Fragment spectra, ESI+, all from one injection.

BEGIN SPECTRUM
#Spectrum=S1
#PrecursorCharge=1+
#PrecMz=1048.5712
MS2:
83.050: 27 <C5H7O+> / 85.029: 100 <C4H5O2+> / 111.044: 65 <C6H7O2+> / 129.055: 90 <C6H9O3+> / 147.065: 32 <C6H11O4+> / 153.055: 24 <C8H9O3+> / 239.091: 79 <C12H15O5+> / 253.195: 35 <C19H25+>
257.102: 28 <C12H17O6+> / 271.205: 55 <C19H27O+> / 275.112: 38 <C12H19O7+> / 293.123: 64 <C12H21O8+> / 413.304: 48 <C27H41O3+> / 431.315: 100 <C27H43O4+>
END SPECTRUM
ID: [M+NH4]+ of C51H82O21; probably Chonglou Saponin VII, CC1CCC2(OC1)OC1CC3C4CC=C5CC(OC6OC(CO)C(OC7OC(C)C(OC8OC(C)C(O)C(O)C8O)C(O)C7O)C(O)C6OC6OC(C)C(O)C(O)C6O)CCC5(C)C4CCC3(C)C1(O)C2C or a near isomer. Class: Steroids and steroid derivatives. Observed at 5.9 min.

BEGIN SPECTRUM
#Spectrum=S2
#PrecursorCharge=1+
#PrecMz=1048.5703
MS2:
83.050: 18 <C5H7O+> / 85.029: 82 <C4H5O2+> / 111.044: 50 <C6H7O2+> / 129.055: 73 <C6H9O3+> / 147.065: 37 <C6H11O4+> / 153.054: 21 <C8H9O3+> / 239.091: 74 <C12H15O5+> / 253.195: 35 <C19H25+>
257.102: 34 <C12H17O6+> / 271.205: 56 <C19H27O+> / 275.112: 39 <C12H19O7+> / 293.123: 65 <C12H21O8+> / 413.305: 50 <C27H41O3+> / 431.315: 100 <C27H43O4+>
END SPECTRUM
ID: [M+NH4]+ of C51H82O21; probably Chonglou Saponin VII, CC1CCC2(OC1)OC1CC3C4CC=C5CC(OC6OC(CO)C(OC7OC(C)C(OC8OC(C)C(O)C(O)C8O)C(O)C7O)C(O)C6OC6OC(C)C(O)C(O)C6O)CCC5(C)C4CCC3(C)C1(O)C2C or a near isomer. Class: Steroids and steroid derivatives. Observed at 5.9 min.

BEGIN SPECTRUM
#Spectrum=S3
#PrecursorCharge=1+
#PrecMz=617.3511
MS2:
61.995: 1 / 165.000: 2 <C2H6NaO7+> / 194.095: 2 / 351.289: 2 <C22H39O3+> / 369.296: 16 <C20H42NaO4+> / 513.339: 3 <C26H50NaO8+> / 531.351: 5 <C26H52NaO9+> / 555.351: 6 <C28H52NaO9+>
573.360: 40 <C28H54NaO10+> / 599.342: 8 <C29H52NaO11+> / 617.351: 100 <precursor>
END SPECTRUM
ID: Ion C29H54NaO12+, likely [M+Na]+ of C29H54O12; structure open. Observed at 5.9 min.

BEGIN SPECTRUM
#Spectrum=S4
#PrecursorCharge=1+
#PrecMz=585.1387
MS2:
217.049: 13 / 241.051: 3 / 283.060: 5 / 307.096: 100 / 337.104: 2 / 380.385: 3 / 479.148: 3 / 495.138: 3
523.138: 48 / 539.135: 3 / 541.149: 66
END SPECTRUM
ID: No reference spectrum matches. No formula scored well. Mass differences fit CO2 to 541.149. Observed at 5.9 min.

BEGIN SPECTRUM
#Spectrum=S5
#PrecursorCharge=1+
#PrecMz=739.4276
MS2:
71.050: 11 <C4H7O+> / 85.029: 36 <C4H5O2+> / 127.039: 12 <C6H7O3+> / 129.055: 11 <C6H9O3+> / 145.050: 11 <C6H9O4+> / 157.102: 12 <C12H13+> / 251.180: 14 <C19H23+> / 253.195: 100 <C19H25+>
269.189: 18 <C19H25O+> / 270.193: 14 / 271.205: 46 <C19H27O+> / 288.206: 9 / 433.259: 29 <C25H37O6+> / 577.375: 48 <C33H53O8+>
END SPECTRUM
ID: Ion C39H63O13+, likely [M+H]+ of C39H62O13; structure open. Observed at 5.9 min.
Ranked candidates: Funkioside C, CC1CCC2(OC1)OC1CC3C4CC=C5CC(OC6OC(CO)C(OC7OC(CO)C(O)C(O)C7O)C(O)C6O)CCC5(C)C4CCC3(C)C1C2C as [M+H]+ (9%) | CC(CCC1(O)OC2CC3C4CC=C5CC(OC6OC(CO)C(O)C(O)C6O)CCC5(C)C4CCC3(C)C2C1C)COC1OC(CO)C(O)C(O)C1O as [M+H-H2O]+ (8%) | Melongoside F, CC1CCC2(OC1)OC1CC3C4CC=C5CC(OC6OC(CO)C(O)C(O)C6OC6OC(CO)C(O)C(O)C6O)CCC5(C)C4CCC3(C)C1C2C as [M+H]+ (5%) | not listed (78%)

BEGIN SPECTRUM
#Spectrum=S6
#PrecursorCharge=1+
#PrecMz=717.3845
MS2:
73.029: 7 <C3H5O2+> / 99.044: 8 <C5H7O2+> / 139.075: 22 <C8H11O2+> / 145.049: 16 <C6H9O4+> / 149.132: 5 <C11H17+> / 211.148: 5 <C16H19+> / 229.159: 6 <C16H21O+> / 241.196: 5 <C18H25+>
251.179: 31 <C19H23+> / 269.190: 59 <C19H25O+> / 279.211: 8 <C21H27+> / 287.200: 100 <C19H27O2+> / 297.221: 8 <C21H29O+> / 425.268: 8 <C27H37O4+>
END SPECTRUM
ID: Tentative composition C39H57O12+. This ion alone may not settle the call. Observed at 6.0 min.

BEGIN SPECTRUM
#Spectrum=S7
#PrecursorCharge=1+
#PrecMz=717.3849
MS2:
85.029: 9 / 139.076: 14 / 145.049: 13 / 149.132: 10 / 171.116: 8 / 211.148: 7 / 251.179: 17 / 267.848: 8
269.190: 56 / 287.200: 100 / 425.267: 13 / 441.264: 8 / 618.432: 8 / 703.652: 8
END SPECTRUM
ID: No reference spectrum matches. Tentative formulas, best first: C39H57O12+ 0.34. Low-mass fragments fit 149.132 C11H17+, 139.076 C8H11O2+, 85.029 C4H5O2+. Observed at 6.0 min.

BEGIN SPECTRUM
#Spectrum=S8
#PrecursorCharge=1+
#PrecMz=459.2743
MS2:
139.075: 21 <C8H11O2+> / 145.101: 3 / 149.133: 9 <C11H17+> / 157.101: 5 <C12H13+> / 159.117: 4 / 161.132: 3 / 175.148: 3 / 211.170: 4
241.194: 8 <C18H25+> / 249.164: 3 / 251.179: 19 <C19H23+> / 269.190: 39 <C19H25O+> / 287.200: 100 <C19H27O2+> / 459.271: 12 <precursor>
END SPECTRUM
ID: Ion C27H39O6+, likely [M+H]+ of C27H38O6; structure open. Observed at 6.0 min.

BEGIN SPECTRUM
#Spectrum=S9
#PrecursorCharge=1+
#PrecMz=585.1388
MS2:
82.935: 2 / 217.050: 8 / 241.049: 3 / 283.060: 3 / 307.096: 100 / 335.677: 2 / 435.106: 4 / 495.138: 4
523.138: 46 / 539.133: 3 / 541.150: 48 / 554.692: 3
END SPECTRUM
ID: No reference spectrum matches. Tentative formulas, best first: C32H25O11+ 0.88. Assuming C32H25O11+: peaks explained: 541.150 C31H25O9+, 523.138 C31H23O8+, 435.106 C24H19O8+, 307.096 C19H15O4+, 217.050 C12H9O4+. Mass differences fit CO2 to 541.150. Observed at 6.0 min.

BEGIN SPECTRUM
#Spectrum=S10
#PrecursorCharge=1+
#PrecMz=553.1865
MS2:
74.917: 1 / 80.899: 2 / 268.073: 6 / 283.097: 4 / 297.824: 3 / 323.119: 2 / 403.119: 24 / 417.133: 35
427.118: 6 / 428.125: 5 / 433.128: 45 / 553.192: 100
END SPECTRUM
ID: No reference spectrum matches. Tentative formulas, best first: C33H29O8+ 0.20. Observed at 6.0 min.

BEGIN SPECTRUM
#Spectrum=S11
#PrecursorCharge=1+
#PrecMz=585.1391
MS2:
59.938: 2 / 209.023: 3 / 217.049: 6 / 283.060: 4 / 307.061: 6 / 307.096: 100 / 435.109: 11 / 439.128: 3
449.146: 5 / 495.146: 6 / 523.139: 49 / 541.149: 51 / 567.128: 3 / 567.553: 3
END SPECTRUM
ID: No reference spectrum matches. Tentative formulas, best first: C32H25O11+ 0.83. Top candidate: [M+H]+ of C32H24O11. Assuming C32H25O11+: assigned ions: 541.149 C31H25O9+, 523.139 C31H23O8+, 495.146 C30H23O7+, 435.109 C24H19O8+, 307.096 C19H15O4+, 307.061 C18H11O5+, 283.060 C16H11O5+, 217.049 C12H9O4+. Mass differences fit CO2 to 541.149. Observed at 6.0 min.

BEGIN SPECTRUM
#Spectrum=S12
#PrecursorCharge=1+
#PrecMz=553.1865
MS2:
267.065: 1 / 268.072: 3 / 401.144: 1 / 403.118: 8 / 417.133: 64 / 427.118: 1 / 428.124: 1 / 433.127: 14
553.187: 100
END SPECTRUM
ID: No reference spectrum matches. Tentative formulas, best first: C33H29O8+ 0.21. Observed at 6.0 min.

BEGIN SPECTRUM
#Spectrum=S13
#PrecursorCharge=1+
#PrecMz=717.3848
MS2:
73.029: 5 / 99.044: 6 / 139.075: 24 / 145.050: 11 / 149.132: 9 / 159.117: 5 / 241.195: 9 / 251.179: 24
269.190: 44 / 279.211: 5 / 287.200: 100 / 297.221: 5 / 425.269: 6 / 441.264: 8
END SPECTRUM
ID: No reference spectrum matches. Tentative formulas, best first: C39H57O12+ 0.45. Low-mass fragments fit 149.132 C11H17+, 145.050 C6H9O4+, 99.044 C5H7O2+. Observed at 6.0 min.

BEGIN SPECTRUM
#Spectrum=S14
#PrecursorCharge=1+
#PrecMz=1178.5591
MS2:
85.029: 13 <C4H5O2+> / 145.050: 13 <C6H9O4+> / 251.179: 39 <C19H23+> / 269.190: 95 <C19H25O+> / 287.200: 100 <C19H27O2+> / 355.227: 12 <C23H31O3+> / 373.238: 10 <C23H33O4+> / 405.243: 14 <C27H33O3+>
419.241: 20 <C24H35O6+> / 423.252: 25 <C27H35O4+> / 441.262: 25 <C27H37O5+> / 573.303: 12 / 705.350: 11 <C37H53O13+> / 723.358: 16 <C37H55O14+>
END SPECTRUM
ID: Ion C55H88NO26+, likely [M+NH4]+ of C55H84O26; structure open. A better scan would help confirm this. Observed at 6.0 min.

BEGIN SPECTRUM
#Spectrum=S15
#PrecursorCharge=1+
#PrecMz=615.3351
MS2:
245.065: 1 / 327.989: 1 / 337.107: 7 / 349.271: 3 <C20H38NaO3+> / 367.282: 20 <C20H40NaO4+> / 409.290: 1 / 511.324: 1 / 529.334: 7 <C26H50NaO9+>
553.148: 3 / 553.336: 2 / 571.160: 5 / 571.345: 58 <C28H52NaO10+> / 597.324: 4 <C29H50NaO11+> / 615.335: 100 <precursor>
END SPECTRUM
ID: Ion C29H52NaO12+, likely [M+Na]+ of C29H52O12; structure open. Observed at 6.0 min.

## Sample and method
Source: Arisaema triphyllum
Mass spectrometer: Orbitrap Fusion
Study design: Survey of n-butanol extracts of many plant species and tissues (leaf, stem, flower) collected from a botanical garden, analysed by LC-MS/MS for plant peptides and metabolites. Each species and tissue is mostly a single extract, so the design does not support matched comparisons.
Material: leaf
Setting: botanical garden, adult live plants
Project: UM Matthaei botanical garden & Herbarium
Tags: Plant peptides
